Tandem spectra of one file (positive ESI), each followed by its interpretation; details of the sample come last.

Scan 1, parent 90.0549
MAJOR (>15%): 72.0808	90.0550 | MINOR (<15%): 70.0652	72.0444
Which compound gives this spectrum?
Composition C3H8NO2+; not identified further. Possibly formed in the source. Much of the strong signal is not assigned to this ion. Eluted at 33 s.

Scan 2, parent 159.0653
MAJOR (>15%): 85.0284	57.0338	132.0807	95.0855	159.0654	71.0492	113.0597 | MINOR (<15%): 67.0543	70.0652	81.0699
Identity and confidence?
Neutral losses: CH2O2 to 113.0597. By mass alone: 113.0597 C6H9O2+, 85.0284 C4H5O2+, 81.0699 C6H9+, 71.0492 C4H7O+, 67.0543 C5H7+, 57.0338 C3H5O+. No formula scored well. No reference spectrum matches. Eluted at 37 s.

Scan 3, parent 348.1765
MAJOR (>15%): 136.0618	86.0964 [C5H12N+]	201.1234 [C9H17N2O3+]	173.1286 [C8H17N2O2+]	84.0444 [C4H6NO+] | MINOR (<15%): 70.0652 [C4H8N+]	60.0446 [C2H6NO+]	72.0808 [C4H10N+]	74.0600 [C3H8NO+]	229.1183 [C10H17N2O4+]
Best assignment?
Composition C14H26N3O7+; not identified further. Confidence 0.92. Eluted at 40 s.

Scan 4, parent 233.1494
MAJOR (>15%): 74.0600 [C3H8NO+]	86.0963 [C5H12N+]	233.1493 [C10H21N2O4+ (precursor)]	132.1018 [C6H14NO2+]	56.0497 [C3H6N+] | MINOR (<15%): 187.1439 [C9H19N2O2+]	215.1388 [C10H19N2O3+]	85.0283 [C4H5O2+]
What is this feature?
C10H21N2O4+; most likely C10H20N2O4 as [M+H]+. No structure assigned. Confidence 0.99. Eluted at 45 s.
Structure candidates for C10H20N2O4 [M+H]+, most likely first: Threonylleucine, CC(C)CC(NC(=O)C(N)C(C)O)C(=O)O, p=0.30 | Thr-Ile, CCC(C)C(NC(=O)C(N)C(C)O)C(=O)O, p=0.10 | not listed, p=0.60

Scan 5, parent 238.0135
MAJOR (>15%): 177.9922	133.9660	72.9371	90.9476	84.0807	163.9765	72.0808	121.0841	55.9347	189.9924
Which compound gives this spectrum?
Likely inorganic or metal-containing ion. Confidence 0.80. Eluted at 31 s.

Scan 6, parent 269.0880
MAJOR (>15%): 137.0457 [C5H5N4O+]	177.0069	131.0015	149.0120 | MINOR (<15%): 110.0712 [C5H8N3+]	56.9651
Best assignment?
Tentatively Inosine, O=c1nc[nH]c2c1ncn2C1OC(CO)C(O)C1O (C10H12N4O5, [M+H]+). Confidence 0.64. Eluted at 48 s.
Structure candidates for C10H12N4O5 [M+H]+, most likely first: Inosine, O=c1nc[nH]c2c1ncn2C1OC(CO)C(O)C1O, p=0.64 | Allopurinol riboside, OCC1OC(n2ncc3c(O)ncnc32)C(O)C1O, p=0.21 | not listed, p=0.15

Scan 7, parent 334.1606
MAJOR (>15%): 173.1285 [C8H17N2O2+]	86.0964 [C5H12N+]	201.1235 [C9H17N2O3+]	60.0447 [C2H6NO+] | MINOR (<15%): 87.0553 [C3H7N2O+]	128.1070 [C7H14NO+]	72.0808 [C4H10N+]	84.0808 [C5H10N+]	74.0601 [C3H8NO+]	70.0652 [C4H8N+]
Best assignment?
C13H24N3O7+; most likely C13H23N3O7 as [M+H]+. No structure assigned. Likely class: Polypeptides. Confidence 0.99. Eluted at 32 s.
Structure candidates for C13H23N3O7 [M+H]+, most likely first: Ser-Leu-Asp, CC(C)CC(NC(=O)C(N)CO)C(=O)NC(CC(=O)O)C(=O)O, p=0.11 | Ser-Ile-Asp, CCC(C)C(NC(=O)C(N)CO)C(=O)NC(CC(=O)O)C(=O)O, p=0.03 | not listed, p=0.86

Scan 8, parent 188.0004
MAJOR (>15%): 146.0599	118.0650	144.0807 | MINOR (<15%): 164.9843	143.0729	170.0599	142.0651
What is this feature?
Probably not a sample metabolite as such: iron adduct ion, FeC5H10NO3+. Confidence 0.95. Eluted at 43 s.

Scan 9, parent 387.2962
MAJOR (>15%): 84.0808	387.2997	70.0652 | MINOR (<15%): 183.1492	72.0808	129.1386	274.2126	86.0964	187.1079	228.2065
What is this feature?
Tentative formulas, best first: C19H39N4O4+, score 0.66. If right, neutral C19H38N4O4, [M+H]+. If C19H39N4O4+: peaks explained: 274.2126 C13H28N3O3+, 228.2065 C12H26N3O+, 187.1079 C8H15N2O3+, 183.1492 C10H19N2O+, 129.1386 C7H17N2+, 86.0964 C5H12N+, 84.0808 C5H10N+, 72.0808 C4H10N+, 70.0652 C4H8N+. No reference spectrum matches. Eluted at 42 s.

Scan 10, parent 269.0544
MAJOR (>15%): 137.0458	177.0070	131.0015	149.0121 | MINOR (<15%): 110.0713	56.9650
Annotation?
By mass alone: 137.0458 C5H5N4O+, 110.0713 C5H8N3+. No formula scored well. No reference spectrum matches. Eluted at 47 s.

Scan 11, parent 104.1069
MAJOR (>15%): 104.1069 [C5H14NO+ (precursor)]	60.0810 [C3H10N+ protonated trimethylamine] | MINOR (<15%): 76.0262	67.0210	82.0262	58.0654 [C3H8N+ dimethyliminium]	85.0314	73.0210	85.0134
Which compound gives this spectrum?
C5H14NO, seen as [M]+; assigned to Choline, C[N+](C)(C)CCO. This scan alone may not settle the call. Confidence 0.90. Eluted at 33 s.
Structure candidates for C5H14NO [M]+, most likely first: Choline, C[N+](C)(C)CCO, p=0.90 | not listed, p=0.10

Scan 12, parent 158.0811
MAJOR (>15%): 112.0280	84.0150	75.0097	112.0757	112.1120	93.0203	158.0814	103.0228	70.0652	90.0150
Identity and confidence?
C7H12NO3+; most likely C7H11NO3 as [M+H]+. No structure assigned. Eluted at 38 s.

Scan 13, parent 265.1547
MAJOR (>15%): 120.0807 [C8H10N+]	72.0808 [C4H10N+]	86.0963 [C5H12N+]	70.0652 [C4H8N+]	55.0546 [C4H7+]	229.0186 | MINOR (<15%): 166.0862 [C9H12NO2+]	265.1538 [C14H21N2O3+ (precursor)]	69.0699 [C5H9+]	81.0699 [C6H9+]
What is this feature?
C14H21N2O3+; most likely C14H20N2O3 as [M+H]+. No structure assigned. This scan alone may not settle the call. Confidence 0.79. Eluted at 44 s.
Structure candidates for C14H20N2O3 [M+H]+, most likely first: 2-(5-aminopentanoylamino)-3-phenylpropanoic acid, NCCCCC(=O)NC(Cc1ccccc1)C(=O)O, p=0.08 | Valylphenylalanine, CC(C)C(N)C(=O)NC(Cc1ccccc1)C(=O)O, p=0.04 | not listed, p=0.88

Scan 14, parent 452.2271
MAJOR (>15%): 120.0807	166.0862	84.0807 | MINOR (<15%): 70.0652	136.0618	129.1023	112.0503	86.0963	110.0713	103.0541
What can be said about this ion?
By mass alone: 136.0618 C5H6N5+, 129.1023 C6H13N2O+, 120.0807 C8H10N+, 112.0503 C4H6N3O+, 86.0963 C5H12N+, 84.0807 C5H10N+, 70.0652 C4H8N+. Often a marker: 120.0807 (phenylalanine immonium), 84.0807 (lysine or pipecolate immonium); isomers are possible. No formula scored well. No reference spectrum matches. Eluted at 32 s.

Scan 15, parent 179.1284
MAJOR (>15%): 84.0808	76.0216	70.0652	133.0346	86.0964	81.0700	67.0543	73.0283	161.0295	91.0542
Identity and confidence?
By mass alone: 86.0964 C5H12N+, 84.0808 C5H10N+, 70.0652 C4H8N+. Often a marker: 86.0964 (leucine or isoleucine immonium), 84.0808 (lysine or pipecolate immonium), 70.0652 (proline immonium); isomers are possible. No formula scored well. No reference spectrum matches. Eluted at 31 s.

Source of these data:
Organism or sample type: Mus musculus
MS platform: Q Exactive
Preparation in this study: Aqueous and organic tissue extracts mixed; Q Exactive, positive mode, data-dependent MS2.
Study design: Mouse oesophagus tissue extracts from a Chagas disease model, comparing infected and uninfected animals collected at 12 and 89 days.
Material: oesophagus tissue
Method: Q Exactive, positive mode, ddMS2
Extract: aqueous and organic extracts mixed
Dataset: Mice GIMap Oesophagus Positive
